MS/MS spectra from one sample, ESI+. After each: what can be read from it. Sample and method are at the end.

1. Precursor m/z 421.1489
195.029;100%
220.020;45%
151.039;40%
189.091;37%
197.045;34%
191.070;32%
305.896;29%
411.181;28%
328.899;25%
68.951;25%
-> Ion formula probably C21H25O9+. This scan alone may not settle the call.
Peaks: 151.039 = C8H7O3+; 189.091 = C12H13O2+; 191.070 = C11H11O3+; 195.029 = C9H7O5+; 197.045 = C9H9O5+

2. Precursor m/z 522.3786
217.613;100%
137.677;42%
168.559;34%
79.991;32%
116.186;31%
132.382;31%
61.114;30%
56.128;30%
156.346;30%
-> Composition C30H52NO6+; not identified further. This scan alone may not settle the call. Much of the strong signal is not assigned to this ion.

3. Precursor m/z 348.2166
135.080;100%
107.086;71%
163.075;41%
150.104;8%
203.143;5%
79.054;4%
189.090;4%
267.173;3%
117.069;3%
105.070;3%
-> Likely formula C20H26O4 ([M+NH4]+, ion C20H30NO4+).
Peaks: 107.086 = C8H11+; 135.080 = C9H11O+; 163.075 = C10H11O2+; 203.143 = C14H19O+

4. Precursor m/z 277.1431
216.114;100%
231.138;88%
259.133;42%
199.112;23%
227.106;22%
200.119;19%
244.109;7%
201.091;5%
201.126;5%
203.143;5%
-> Likely formula C16H20O4 ([M+H]+, ion C16H21O4+).
Peaks: 199.112 = C14H15O+; 200.119 = C14H16O+•; 201.091 = C13H13O2+; 203.143 = C14H19O+; 216.114 = C14H16O2+•; 227.106 = C15H15O2+; 231.138 = C15H19O2+; 259.133 = C16H19O3+
